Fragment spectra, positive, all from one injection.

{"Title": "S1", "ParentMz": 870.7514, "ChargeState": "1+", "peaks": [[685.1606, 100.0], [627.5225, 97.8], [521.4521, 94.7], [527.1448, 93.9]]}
Ion formula probably C55H100NO6+. A better scan would help confirm this. Some main peaks are unassigned, so the spectrum may be mixed. tR 20.3 min. Energy setting: 30.

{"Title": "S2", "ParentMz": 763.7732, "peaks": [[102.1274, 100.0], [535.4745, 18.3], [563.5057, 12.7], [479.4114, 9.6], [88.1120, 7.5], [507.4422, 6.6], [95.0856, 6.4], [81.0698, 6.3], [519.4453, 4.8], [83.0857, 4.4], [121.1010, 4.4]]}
Ion formula probably C50H100NO3+. The selected precursor is its M+1 isotope peak. Estimated probability 0.81. tR 20.2 min. Energy setting: 30.

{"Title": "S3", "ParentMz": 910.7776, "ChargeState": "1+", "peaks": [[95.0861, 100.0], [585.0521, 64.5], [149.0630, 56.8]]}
Ion formula probably C58H102NO6+. The selected precursor is its M+2 isotope peak. tR 20.2 min. Energy setting: 30.

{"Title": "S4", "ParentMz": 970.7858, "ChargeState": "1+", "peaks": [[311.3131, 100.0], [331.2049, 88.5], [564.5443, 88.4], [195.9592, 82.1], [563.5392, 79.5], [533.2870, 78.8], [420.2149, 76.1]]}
Main product ions: 563.5392 C37H71O3+, 420.2149 C26H30NO4+, 331.2049 C24H27O+. Ion formula probably C63H104NO6+. tR 20.2 min. Energy setting: 30.

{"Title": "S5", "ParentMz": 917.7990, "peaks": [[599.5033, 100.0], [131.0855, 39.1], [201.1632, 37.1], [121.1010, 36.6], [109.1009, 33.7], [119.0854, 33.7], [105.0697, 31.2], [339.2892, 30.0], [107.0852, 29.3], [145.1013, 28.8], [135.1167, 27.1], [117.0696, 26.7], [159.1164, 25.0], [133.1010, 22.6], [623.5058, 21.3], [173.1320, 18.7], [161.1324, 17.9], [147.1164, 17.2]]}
Ion formula probably C57H106NO7+. tR 20.3 min. Energy setting: 30.

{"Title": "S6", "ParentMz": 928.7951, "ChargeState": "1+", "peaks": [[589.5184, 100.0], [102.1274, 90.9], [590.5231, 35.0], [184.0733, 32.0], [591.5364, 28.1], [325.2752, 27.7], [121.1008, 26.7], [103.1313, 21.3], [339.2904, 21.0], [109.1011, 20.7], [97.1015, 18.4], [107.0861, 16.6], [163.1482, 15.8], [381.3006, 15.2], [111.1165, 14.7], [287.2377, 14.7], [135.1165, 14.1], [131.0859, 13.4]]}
Low-mass fragments fit 163.1482 C12H19+, 121.1008 C9H13+, 111.1165 C8H15+, 109.1011 C8H13+, 102.1274 C6H16N+. tR 20.3 min. Energy setting: 30.

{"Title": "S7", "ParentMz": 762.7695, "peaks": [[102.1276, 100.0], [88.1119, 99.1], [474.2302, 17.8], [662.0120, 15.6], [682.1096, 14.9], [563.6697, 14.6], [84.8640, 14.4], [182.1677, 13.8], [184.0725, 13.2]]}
Ion formula probably C50H100NO3+. A better scan would help confirm this. Estimated probability 0.83. tR 20.2 min. Energy setting: 30.

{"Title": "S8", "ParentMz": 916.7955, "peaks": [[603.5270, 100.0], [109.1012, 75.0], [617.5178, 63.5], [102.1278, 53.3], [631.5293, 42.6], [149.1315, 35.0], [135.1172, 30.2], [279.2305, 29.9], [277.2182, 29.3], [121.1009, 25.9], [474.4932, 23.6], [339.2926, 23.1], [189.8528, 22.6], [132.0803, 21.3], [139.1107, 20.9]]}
Ion formula probably C57H106NO7+. A better scan would help confirm this. Estimated probability 0.82. tR 20.3 min. Energy setting: 30.

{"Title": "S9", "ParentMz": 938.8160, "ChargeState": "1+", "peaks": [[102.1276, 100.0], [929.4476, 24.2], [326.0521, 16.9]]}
Ion formula probably C60H108NO6+. Estimated probability 0.62. tR 20.3 min. Energy setting: 30.

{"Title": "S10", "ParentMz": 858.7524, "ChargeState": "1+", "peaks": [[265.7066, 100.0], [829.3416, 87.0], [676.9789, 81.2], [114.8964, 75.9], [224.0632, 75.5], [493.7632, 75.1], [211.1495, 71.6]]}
Composition C54H100NO6+; not identified further. A better scan would help confirm this. Some main peaks are unassigned, so the spectrum may be mixed. tR 20.3 min. Energy setting: 30.

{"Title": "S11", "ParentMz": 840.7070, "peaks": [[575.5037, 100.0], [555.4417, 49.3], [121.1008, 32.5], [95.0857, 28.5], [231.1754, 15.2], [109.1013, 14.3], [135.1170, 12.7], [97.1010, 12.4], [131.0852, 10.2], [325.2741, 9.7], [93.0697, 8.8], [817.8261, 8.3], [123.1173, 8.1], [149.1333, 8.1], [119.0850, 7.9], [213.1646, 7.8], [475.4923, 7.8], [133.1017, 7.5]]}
Assigned ions: 575.5037 C37H67O4+, 121.1008 C9H13+, 95.0857 C7H11+. Ion formula probably C53H94NO6+. tR 20.3 min. Energy setting: 30.

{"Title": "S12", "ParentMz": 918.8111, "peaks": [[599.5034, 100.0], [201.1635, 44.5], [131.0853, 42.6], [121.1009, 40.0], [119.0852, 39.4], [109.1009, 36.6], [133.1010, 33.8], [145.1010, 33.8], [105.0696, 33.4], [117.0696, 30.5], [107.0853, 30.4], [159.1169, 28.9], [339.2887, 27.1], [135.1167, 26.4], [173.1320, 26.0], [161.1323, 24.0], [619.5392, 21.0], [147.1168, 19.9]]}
Composition C57H108NO7+; not identified further. A better scan would help confirm this. Estimated probability 0.96. The spectrum may be mixed. tR 20.3 min. Energy setting: 30.

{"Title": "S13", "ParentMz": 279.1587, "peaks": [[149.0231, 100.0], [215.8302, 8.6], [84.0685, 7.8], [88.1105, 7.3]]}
Likely formula C16H22O4 ([M+H]+, ion C16H23O4+). Class: Benzene and substituted derivatives. Estimated probability 0.73. tR 20.3 min. Energy setting: 30.
Candidates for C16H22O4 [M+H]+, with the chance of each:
  Dibutyl phthalate, CCCCOC(=O)c1ccccc1C(=O)OCCCC: 0.26
  Octyl hydrogen phthalate, CCCCCCCCOC(=O)c1ccccc1C(=O)O: 0.05
  Diisobutyl phthalate, CC(C)COC(=O)c1ccccc1C(=O)OCC(C)C: 0.05
  none of these: 0.64

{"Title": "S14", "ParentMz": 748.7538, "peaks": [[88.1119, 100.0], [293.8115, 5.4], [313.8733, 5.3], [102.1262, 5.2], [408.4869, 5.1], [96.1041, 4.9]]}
Ion formula probably C49H98NO3+. A better scan would help confirm this. Estimated probability 0.71. tR 20.3 min. Energy setting: 30.

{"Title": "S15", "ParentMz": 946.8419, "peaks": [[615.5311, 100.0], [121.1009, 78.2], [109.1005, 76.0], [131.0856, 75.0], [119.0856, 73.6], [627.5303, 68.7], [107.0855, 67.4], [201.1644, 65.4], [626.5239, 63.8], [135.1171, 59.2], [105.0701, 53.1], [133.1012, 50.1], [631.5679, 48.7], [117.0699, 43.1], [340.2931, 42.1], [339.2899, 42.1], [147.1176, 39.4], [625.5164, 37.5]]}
Low-mass fragments fit 131.0856 C10H11+, 121.1009 C9H13+, 119.0856 C9H11+, 109.1005 C8H13+, 107.0855 C8H11+. The spectrum may be mixed. tR 20.3 min. Energy setting: 30.

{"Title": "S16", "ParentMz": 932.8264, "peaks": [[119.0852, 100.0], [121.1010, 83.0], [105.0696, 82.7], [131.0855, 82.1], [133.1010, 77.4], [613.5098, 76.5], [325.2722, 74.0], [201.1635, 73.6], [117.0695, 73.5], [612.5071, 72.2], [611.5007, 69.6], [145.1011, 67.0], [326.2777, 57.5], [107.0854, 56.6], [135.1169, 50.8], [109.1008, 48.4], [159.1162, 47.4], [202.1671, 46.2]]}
Low-mass fragments fit 133.1010 C10H13+, 131.0855 C10H11+, 121.1010 C9H13+, 119.0852 C9H11+, 105.0696 C8H9+. The spectrum may be mixed. tR 20.3 min. Energy setting: 30.

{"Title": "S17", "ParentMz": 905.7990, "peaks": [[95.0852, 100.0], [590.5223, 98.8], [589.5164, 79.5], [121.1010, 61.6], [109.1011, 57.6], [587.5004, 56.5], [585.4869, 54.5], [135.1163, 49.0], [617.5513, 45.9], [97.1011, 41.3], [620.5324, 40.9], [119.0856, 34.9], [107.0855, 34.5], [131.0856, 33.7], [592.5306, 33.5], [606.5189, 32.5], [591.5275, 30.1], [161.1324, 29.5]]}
Ion formula probably C56H106NO7+. tR 20.2 min. Energy setting: 30.

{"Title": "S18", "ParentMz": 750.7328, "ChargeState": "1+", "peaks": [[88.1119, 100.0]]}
Ion formula probably C48H96NO4+. A better scan would help confirm this. Estimated probability 0.84. tR 20.3 min. Energy setting: 30.

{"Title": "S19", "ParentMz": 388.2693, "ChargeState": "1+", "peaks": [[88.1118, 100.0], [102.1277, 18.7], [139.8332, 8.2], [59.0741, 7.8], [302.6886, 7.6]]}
Ion formula probably C20H38NO6+. A better scan would help confirm this. Estimated probability 0.79. tR 20.2 min. Energy setting: 30.

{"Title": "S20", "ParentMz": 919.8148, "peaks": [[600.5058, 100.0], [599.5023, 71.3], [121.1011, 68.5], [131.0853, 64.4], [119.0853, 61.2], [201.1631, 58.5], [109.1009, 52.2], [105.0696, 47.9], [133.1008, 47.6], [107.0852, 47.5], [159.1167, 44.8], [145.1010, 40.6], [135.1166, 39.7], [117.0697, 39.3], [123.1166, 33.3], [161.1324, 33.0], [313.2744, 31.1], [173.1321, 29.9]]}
Composition C57H108NO7+; not identified further. Class: Glycerolipids. The selected precursor is its M+1 isotope peak. Estimated probability 0.96. The spectrum may be mixed. tR 20.3 min. Energy setting: 30.

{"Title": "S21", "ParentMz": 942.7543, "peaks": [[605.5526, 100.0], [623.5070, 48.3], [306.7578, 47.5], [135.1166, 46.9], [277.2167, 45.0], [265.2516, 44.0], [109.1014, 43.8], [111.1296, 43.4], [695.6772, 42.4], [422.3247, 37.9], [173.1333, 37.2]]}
Fragments: 422.3247 C25H44NO4+, 265.2516 C18H33O+, 135.1166 C10H15+, 109.1014 C8H13+. Ion formula probably C61H100NO6+. Estimated probability 0.76. The spectrum may be mixed. tR 20.3 min. Energy setting: 30.

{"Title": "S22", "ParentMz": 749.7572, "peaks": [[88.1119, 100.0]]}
Ion formula probably C49H98NO3+. The selected precursor is its M+1 isotope peak. Estimated probability 0.68. tR 20.3 min. Energy setting: 30.

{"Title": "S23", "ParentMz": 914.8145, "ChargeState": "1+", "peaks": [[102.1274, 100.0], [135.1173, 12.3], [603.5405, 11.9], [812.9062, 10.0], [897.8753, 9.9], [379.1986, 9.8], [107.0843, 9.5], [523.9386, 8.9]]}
Ion formula probably C58H108NO6+. A better scan would help confirm this. Estimated probability 0.90. tR 20.3 min. Energy setting: 30.

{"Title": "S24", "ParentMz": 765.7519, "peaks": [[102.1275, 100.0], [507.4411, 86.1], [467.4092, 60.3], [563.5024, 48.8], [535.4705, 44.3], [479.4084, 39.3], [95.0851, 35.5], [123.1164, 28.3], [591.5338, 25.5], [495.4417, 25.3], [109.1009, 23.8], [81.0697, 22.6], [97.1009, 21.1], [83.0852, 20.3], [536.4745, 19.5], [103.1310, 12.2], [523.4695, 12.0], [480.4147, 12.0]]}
Low-mass fragments fit 123.1164 C9H15+, 109.1009 C8H13+, 102.1275 C6H16N+, 95.0851 C7H11+, 81.0697 C6H9+. The spectrum may be mixed. tR 20.2 min. Energy setting: 30.

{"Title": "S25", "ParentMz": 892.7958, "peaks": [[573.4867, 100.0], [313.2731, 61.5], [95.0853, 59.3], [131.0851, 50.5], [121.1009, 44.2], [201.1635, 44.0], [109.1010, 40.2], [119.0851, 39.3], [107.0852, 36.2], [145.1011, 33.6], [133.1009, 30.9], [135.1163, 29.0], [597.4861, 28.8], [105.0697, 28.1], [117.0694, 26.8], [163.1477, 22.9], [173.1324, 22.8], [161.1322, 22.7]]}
Ion formula probably C55H106NO7+. A better scan would help confirm this. Estimated probability 0.73. The spectrum may be mixed. tR 20.3 min. Energy setting: 30.

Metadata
Organism: Caenorhabditis elegans
MS platform: Thermo Orbitrap ID-X Tribrid
Study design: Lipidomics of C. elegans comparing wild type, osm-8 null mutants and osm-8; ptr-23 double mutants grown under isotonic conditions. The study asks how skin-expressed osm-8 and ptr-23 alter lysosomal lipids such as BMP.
Material: whole worms (day 1 adults)
Method: positive mode lipidomics, C18
Time: day 1 adult
Genotype: wild type
Medium: NGM plates with OP50, 51 mM NaCl
Dataset: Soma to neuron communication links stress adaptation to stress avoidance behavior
